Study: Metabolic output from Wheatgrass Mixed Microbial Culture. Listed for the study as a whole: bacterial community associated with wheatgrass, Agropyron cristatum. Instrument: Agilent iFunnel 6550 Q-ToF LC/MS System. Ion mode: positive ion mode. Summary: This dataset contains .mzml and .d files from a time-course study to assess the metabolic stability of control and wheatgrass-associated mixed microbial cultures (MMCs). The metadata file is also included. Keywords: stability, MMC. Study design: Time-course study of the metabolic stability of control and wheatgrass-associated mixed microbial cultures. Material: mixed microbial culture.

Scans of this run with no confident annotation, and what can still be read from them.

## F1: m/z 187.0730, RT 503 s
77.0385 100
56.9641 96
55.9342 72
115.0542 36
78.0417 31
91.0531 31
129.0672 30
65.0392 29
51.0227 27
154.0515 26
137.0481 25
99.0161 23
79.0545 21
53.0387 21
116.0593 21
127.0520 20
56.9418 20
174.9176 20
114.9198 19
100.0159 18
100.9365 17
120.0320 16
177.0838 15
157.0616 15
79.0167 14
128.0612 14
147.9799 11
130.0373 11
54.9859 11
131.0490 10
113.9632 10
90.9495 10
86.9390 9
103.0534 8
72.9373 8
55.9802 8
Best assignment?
Tentative composition C10H12NaO2+. Much of the strong signal is not assigned to this ion.

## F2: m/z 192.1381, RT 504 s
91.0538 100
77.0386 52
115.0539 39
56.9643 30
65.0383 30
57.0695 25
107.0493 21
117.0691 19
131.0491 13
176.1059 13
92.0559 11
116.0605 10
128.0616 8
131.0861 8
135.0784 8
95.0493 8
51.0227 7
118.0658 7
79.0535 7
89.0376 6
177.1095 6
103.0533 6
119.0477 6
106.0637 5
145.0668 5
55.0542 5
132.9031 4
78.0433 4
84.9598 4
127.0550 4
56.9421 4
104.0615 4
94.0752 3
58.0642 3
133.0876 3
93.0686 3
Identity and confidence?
Ion C12H18NO+, likely [M+H]+ of C12H17NO; structure open. (p = 0.76).
Peaks:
  176.1059: C11H14NO+ loss of CH4
  131.0861: C10H11+ loss of C2H7NO
  118.0658: C8H8N+ loss of C4H10O
  117.0691: C9H9+ loss of C3H9NO
  115.0539: C9H7+ loss of C3H11NO
  107.0493: C7H7O+ loss of C5H11N
  103.0533: C8H7+ loss of C4H11NO
  95.0493: C6H7O+ loss of C6H11N
  91.0538: C7H7+ loss of C5H11NO
  89.0376: C7H5+ loss of C5H13NO
  79.0535: C6H7+ loss of C6H11NO
  77.0386: C6H5+ loss of C6H13NO
  65.0383: C5H5+ loss of C7H13NO
  57.0695: C4H9+ loss of C8H9NO
  55.0542: C4H7+ loss of C8H11NO
  51.0227: C4H3+ loss of C8H15NO

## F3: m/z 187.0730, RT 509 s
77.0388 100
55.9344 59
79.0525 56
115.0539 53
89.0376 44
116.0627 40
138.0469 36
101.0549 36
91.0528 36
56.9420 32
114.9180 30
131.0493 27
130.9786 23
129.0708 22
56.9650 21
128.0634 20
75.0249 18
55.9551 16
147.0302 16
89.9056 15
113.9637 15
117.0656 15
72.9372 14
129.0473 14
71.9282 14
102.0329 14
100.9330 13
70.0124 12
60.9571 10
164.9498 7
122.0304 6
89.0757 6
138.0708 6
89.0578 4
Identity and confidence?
[M+Na]+ of C10H12O2; best candidate, uncertain: Isoeugenol, CC=Cc1ccc(O)c(OC)c1. Much of the strong signal is not assigned to this ion.

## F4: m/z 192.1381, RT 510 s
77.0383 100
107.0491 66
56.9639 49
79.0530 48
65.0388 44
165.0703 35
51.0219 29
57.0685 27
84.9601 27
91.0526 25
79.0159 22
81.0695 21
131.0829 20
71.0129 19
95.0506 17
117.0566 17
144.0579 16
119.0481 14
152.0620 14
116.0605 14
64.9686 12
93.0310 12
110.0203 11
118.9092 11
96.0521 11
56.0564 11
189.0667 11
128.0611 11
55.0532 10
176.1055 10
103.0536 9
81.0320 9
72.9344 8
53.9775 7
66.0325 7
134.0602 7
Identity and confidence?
Ion C12H18NO+, likely [M+H]+ of C12H17NO; structure open.

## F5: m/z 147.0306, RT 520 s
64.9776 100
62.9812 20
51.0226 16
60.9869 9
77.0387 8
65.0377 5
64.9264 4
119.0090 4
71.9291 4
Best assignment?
Likely inorganic or metal-containing ion. (p = 0.80)

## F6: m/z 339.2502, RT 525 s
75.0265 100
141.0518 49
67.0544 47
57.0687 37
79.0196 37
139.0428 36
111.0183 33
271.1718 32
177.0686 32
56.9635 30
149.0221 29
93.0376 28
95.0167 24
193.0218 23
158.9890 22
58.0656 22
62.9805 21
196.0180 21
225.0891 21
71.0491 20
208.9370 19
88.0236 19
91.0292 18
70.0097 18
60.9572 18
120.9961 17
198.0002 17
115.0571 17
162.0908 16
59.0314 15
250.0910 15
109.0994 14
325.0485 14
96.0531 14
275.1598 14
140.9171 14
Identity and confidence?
Fragments with one fitting formula: 111.0183 C4H3N2O2+, 91.0292 C5H3N2+, 71.0491 C4H7O+, 67.0544 C5H7+, 58.0656 C3H8N+.

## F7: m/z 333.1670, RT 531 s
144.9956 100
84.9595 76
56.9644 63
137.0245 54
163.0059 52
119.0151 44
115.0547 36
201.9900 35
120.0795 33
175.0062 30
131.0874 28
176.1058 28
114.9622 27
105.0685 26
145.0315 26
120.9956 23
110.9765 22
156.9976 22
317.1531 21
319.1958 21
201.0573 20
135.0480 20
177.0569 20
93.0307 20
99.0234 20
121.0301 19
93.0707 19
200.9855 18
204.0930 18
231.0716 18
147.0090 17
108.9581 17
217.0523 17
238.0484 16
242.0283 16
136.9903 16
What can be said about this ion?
Tentative composition C15H21N6O3+. This scan alone may not settle the call. Much of the strong signal is not assigned to this ion.

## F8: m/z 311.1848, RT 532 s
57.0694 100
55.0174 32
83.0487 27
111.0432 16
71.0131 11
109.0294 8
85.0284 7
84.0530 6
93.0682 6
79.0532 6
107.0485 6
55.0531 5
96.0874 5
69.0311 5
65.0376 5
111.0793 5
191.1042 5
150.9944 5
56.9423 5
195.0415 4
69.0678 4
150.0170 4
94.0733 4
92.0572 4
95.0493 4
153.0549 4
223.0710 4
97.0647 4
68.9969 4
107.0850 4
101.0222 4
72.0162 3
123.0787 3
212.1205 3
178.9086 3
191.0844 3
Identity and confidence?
Tentative composition C17H27O5+. This scan alone may not settle the call. (p = 0.81).
Peaks:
  111.0432: C6H7O2+
  107.0485: C7H7O+
  85.0284: C4H5O2+
  83.0487: C5H7O+
  79.0532: C6H7+
  71.0131: C3H3O2+
  65.0376: C5H5+
  57.0694: C4H9+
  55.0174: C3H3O+

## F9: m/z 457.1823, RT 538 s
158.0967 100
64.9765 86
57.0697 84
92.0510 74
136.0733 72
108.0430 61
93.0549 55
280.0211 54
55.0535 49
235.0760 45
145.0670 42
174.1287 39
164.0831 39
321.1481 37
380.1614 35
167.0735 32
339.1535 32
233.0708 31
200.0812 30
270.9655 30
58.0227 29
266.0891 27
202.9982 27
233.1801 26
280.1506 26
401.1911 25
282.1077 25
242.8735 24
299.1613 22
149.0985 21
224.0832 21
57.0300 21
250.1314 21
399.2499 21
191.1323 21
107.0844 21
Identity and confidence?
Fragments with one fitting formula: 158.0967 C11H12N+, 93.0549 C3H9O3+, 57.0697 C4H9+, 55.0535 C4H7+.

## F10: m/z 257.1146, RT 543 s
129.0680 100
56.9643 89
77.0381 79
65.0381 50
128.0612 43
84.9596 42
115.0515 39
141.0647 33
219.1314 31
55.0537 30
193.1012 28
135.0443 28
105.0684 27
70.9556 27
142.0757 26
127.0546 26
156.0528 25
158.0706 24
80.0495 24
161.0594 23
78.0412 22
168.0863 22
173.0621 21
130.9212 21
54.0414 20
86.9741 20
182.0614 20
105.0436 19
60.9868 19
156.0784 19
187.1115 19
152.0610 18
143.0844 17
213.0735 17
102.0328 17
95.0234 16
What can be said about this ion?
Ion C14H18NaO3+, likely [M+Na]+ of C14H18O3; structure open. Much of the strong signal is not assigned to this ion.

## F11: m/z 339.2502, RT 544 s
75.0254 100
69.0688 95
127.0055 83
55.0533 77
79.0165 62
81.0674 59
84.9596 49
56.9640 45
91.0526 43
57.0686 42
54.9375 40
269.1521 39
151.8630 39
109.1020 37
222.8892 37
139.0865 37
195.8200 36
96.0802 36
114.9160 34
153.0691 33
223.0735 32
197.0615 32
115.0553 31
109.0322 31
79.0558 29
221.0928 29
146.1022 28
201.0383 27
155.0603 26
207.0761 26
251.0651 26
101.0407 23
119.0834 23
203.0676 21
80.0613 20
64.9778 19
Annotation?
Fragments with one fitting formula: 139.0865 C7H11N2O+, 96.0802 C6H10N+.

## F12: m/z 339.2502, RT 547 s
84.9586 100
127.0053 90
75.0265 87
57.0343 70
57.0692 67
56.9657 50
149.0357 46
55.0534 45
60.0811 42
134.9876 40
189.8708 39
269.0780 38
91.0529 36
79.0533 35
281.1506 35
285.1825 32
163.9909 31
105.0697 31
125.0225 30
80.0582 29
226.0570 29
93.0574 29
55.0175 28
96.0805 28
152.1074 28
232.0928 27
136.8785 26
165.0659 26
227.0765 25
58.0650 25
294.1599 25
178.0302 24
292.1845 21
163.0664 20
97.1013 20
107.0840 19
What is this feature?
Fragments with one fitting formula: 105.0697 C8H9+, 97.1013 C7H13+, 96.0805 C6H10N+, 60.0811 C3H10N+, 58.0650 C3H8N+, 57.0692 C4H9+, 55.0534 C4H7+, 55.0175 C3H3O+.

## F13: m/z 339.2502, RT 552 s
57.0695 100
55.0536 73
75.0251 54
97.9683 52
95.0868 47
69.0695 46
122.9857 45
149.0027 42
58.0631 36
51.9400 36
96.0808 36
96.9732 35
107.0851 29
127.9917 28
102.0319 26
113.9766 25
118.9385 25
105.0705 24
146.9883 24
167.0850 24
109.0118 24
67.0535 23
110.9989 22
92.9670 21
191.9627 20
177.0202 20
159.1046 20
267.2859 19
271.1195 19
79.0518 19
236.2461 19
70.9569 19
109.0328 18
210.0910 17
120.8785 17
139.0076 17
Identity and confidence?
Fragments with one fitting formula: 107.0851 C8H11+, 96.0808 C6H10N+, 69.0695 C5H9+, 67.0535 C5H7+, 57.0695 C4H9+, 55.0536 C4H7+.

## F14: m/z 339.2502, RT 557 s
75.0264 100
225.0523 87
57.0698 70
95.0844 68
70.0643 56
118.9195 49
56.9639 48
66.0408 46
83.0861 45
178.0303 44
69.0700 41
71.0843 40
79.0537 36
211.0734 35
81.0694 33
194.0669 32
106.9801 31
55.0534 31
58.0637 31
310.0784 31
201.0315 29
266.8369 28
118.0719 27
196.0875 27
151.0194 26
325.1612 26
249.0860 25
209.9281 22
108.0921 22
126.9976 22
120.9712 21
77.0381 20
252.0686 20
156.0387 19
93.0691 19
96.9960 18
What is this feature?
Fragments with one fitting formula: 93.0691 C7H9+, 83.0861 C6H11+, 81.0694 C6H9+, 79.0537 C6H7+, 77.0381 C6H5+, 70.0643 C4H8N+, 69.0700 C5H9+, 57.0698 C4H9+, 55.0534 C4H7+.

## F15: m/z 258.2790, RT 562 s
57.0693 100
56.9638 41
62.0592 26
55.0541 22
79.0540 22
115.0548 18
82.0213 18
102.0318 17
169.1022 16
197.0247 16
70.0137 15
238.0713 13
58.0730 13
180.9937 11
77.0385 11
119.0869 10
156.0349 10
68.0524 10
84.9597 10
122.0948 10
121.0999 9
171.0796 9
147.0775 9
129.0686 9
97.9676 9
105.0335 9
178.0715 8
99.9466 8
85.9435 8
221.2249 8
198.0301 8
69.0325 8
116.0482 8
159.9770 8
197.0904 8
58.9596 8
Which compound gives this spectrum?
Tentative composition C16H36NO+.

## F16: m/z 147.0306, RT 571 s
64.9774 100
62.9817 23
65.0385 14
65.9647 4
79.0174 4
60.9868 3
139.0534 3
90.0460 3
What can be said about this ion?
Likely inorganic or metal-containing ion. (p = 0.80)
